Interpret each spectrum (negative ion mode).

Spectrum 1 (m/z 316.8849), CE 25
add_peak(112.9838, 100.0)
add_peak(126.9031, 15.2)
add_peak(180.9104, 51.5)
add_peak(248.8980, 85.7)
Reads as inorganic or metal-containing ion. Estimated probability 0.80. The spectrum may be mixed. RT = 22.2 min

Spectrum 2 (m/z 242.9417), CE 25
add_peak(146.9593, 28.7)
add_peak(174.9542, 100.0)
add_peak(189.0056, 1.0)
Reads as inorganic or metal-containing ion. This scan alone may not settle the call. Estimated probability 0.78. RT = 22.2 min

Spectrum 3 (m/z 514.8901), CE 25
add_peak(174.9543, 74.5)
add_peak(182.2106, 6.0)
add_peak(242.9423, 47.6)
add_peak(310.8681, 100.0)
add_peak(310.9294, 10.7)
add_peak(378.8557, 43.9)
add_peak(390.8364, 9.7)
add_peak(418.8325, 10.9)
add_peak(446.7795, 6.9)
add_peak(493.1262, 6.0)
Reads as inorganic or metal-containing ion. Estimated probability 0.80. RT = 22.2 min

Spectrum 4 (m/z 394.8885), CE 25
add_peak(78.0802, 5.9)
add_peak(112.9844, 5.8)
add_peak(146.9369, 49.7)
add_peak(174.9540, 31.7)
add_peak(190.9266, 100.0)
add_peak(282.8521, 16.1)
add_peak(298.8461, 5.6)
Reads as inorganic or metal-containing ion. Estimated probability 0.80. RT = 22.2 min

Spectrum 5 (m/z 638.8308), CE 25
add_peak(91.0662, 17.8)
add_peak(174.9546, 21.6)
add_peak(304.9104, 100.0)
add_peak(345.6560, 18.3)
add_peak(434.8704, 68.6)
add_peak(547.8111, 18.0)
Reads as inorganic or metal-containing ion. Estimated probability 0.80. RT = 22.2 min

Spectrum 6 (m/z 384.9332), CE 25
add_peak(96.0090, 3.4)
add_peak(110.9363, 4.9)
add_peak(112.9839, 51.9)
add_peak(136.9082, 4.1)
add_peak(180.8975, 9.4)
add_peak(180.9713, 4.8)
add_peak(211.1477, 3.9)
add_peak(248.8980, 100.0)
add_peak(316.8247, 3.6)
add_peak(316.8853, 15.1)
Reads as inorganic or metal-containing ion. Estimated probability 0.80. The spectrum may be mixed. RT = 22.2 min

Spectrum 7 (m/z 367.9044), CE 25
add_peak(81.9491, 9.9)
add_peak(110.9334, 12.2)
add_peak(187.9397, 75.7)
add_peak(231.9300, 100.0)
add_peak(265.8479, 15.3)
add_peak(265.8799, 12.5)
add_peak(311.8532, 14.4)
Reads as inorganic or metal-containing ion. Estimated probability 0.80. RT = 22.2 min

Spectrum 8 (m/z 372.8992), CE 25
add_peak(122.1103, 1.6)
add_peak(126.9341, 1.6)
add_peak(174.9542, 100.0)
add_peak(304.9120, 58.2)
Reads as inorganic or metal-containing ion. Estimated probability 0.65. RT = 22.2 min

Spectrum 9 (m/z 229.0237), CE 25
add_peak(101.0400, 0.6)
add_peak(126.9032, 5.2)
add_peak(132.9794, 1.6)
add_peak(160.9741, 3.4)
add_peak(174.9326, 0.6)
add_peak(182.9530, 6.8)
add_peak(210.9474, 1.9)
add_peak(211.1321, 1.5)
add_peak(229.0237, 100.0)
Reads as inorganic or metal-containing ion. Estimated probability 0.80. RT = 22.2 min

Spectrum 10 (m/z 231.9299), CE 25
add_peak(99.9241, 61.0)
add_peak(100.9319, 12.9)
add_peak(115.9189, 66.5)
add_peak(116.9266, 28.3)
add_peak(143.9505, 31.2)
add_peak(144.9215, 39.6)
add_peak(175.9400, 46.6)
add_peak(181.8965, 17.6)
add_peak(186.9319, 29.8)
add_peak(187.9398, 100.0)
Reads as inorganic or metal-containing ion. Estimated probability 0.80. RT = 22.2 min

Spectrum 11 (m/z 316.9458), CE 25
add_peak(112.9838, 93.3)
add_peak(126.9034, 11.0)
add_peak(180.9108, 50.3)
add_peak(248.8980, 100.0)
Reads as inorganic or metal-containing ion. Estimated probability 0.65. The spectrum may be mixed. RT = 22.2 min

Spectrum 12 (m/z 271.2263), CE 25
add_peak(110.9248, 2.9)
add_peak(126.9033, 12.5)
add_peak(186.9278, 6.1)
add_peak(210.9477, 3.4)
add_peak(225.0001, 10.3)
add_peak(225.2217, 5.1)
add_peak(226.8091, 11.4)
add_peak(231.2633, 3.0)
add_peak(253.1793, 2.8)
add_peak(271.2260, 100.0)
Ion formula probably C16H31O3-. RT = 22.2 min

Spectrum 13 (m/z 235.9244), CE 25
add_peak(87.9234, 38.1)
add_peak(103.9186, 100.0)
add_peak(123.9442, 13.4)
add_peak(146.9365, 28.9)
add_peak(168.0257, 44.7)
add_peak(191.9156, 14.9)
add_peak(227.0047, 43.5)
Reads as inorganic or metal-containing ion. Estimated probability 0.80. RT = 22.2 min

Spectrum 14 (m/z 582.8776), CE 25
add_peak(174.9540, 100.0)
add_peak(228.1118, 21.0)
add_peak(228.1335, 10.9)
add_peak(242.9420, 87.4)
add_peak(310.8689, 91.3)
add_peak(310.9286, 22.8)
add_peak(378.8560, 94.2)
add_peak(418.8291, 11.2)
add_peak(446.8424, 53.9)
Reads as inorganic or metal-containing ion. Estimated probability 0.80. RT = 22.2 min

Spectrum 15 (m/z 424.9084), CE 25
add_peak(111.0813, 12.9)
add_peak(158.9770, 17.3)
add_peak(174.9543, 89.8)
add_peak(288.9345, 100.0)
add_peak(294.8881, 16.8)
Reads as inorganic or metal-containing ion. Estimated probability 0.80. RT = 22.2 min

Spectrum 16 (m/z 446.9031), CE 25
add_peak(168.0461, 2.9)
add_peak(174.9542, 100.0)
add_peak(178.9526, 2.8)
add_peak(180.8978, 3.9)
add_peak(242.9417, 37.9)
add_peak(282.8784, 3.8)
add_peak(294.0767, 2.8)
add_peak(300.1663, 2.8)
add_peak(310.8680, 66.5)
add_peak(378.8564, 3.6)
Reads as inorganic or metal-containing ion. Estimated probability 0.80. RT = 22.2 min

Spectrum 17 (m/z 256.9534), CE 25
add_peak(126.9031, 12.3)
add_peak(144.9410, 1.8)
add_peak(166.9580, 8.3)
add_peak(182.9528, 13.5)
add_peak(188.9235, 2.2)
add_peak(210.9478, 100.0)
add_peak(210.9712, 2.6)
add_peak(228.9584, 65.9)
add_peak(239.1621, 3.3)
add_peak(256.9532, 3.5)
Reads as inorganic or metal-containing ion. Estimated probability 0.80. RT = 22.2 min

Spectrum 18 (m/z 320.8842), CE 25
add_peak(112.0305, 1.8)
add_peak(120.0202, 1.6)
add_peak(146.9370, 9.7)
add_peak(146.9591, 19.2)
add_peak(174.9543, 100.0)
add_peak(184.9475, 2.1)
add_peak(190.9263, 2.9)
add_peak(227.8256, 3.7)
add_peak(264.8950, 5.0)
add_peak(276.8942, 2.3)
Reads as inorganic or metal-containing ion. Estimated probability 0.80. RT = 22.2 min

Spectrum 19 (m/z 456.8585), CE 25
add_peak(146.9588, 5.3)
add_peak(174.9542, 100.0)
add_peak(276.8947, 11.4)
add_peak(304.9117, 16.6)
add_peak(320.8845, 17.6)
Reads as inorganic or metal-containing ion. Estimated probability 0.80. RT = 22.2 min

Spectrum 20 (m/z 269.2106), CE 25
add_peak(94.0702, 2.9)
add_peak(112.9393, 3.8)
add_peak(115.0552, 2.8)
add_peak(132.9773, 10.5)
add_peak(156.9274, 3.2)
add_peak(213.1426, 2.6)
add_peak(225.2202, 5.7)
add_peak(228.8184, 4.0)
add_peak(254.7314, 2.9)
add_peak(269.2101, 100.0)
Ion formula probably C16H29O3-. This scan alone may not settle the call. RT = 22.2 min

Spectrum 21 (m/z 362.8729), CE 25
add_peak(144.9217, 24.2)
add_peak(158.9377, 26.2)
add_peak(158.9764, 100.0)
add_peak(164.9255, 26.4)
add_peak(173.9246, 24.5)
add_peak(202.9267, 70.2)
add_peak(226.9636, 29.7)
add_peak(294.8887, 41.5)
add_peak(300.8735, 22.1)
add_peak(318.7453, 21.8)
Reads as inorganic or metal-containing ion. Estimated probability 0.80. RT = 22.2 min

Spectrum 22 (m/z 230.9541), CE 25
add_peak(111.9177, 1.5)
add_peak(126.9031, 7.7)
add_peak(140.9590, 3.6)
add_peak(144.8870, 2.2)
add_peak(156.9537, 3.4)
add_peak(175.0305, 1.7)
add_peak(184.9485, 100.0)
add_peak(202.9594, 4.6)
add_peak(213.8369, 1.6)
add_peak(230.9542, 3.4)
Reads as inorganic or metal-containing ion. Estimated probability 0.80. RT = 22.3 min

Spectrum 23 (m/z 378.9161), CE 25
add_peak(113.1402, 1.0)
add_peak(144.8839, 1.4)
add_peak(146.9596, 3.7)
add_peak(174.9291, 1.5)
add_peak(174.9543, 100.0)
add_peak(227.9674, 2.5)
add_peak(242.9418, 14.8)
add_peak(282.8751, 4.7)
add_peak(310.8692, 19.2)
Reads as inorganic or metal-containing ion. Estimated probability 0.80. RT = 22.3 min

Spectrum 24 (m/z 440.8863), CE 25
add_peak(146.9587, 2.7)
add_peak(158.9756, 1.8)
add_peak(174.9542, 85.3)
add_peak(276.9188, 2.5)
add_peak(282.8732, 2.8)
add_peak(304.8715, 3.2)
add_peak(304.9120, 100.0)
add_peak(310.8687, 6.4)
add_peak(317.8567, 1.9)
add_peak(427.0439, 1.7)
Reads as inorganic or metal-containing ion. This scan alone may not settle the call. Estimated probability 0.78. RT = 22.3 min

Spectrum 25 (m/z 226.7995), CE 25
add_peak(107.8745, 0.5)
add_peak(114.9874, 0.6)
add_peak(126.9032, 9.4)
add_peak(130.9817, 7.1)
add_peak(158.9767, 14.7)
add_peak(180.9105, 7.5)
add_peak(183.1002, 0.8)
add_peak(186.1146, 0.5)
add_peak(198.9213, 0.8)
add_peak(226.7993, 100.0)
Reads as inorganic or metal-containing ion. Estimated probability 0.80. RT = 22.3 min

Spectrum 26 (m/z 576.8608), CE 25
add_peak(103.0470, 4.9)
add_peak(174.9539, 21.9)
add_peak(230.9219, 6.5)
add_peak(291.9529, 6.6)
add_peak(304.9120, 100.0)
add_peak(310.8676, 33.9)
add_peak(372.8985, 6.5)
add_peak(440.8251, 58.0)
Reads as inorganic or metal-containing ion. Estimated probability 0.80. RT = 22.3 min

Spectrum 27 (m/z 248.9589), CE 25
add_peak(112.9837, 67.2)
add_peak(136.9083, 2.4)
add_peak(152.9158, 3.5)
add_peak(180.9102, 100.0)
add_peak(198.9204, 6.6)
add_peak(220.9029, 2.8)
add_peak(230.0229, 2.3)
Reads as inorganic or metal-containing ion. Estimated probability 0.80. The spectrum may be mixed. RT = 22.3 min

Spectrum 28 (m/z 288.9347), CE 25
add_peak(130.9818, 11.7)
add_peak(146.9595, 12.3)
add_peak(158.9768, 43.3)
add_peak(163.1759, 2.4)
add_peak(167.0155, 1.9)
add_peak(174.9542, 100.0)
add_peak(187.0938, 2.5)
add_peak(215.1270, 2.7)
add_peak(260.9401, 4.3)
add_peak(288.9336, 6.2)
Reads as inorganic or metal-containing ion. Estimated probability 0.80. RT = 22.3 min

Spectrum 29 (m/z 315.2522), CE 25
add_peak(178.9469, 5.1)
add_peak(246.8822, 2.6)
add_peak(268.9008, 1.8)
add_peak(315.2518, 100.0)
Ion formula C18H35O4-; adduct and structure open. RT = 22.3 min

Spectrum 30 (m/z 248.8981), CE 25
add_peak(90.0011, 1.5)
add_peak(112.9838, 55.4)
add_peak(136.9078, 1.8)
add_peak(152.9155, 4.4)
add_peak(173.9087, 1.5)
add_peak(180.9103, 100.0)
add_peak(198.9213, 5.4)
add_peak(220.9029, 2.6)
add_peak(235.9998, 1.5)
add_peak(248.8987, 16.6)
Reads as inorganic or metal-containing ion. Estimated probability 0.80. The spectrum may be mixed. RT = 22.3 min

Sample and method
Acquired on: Thermo Q Exactive Plus Orbitrap
Preparation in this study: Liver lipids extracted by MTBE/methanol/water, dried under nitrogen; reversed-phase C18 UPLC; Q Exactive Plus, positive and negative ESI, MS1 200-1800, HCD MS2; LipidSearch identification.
This injection: run type: pooled QC; method: negative mode, reversed phase C18; chromatography: Reversed phase; ACQUITY UPLC CSH C18 (100 x 2.1mm,1.7um); material: Liver
Project: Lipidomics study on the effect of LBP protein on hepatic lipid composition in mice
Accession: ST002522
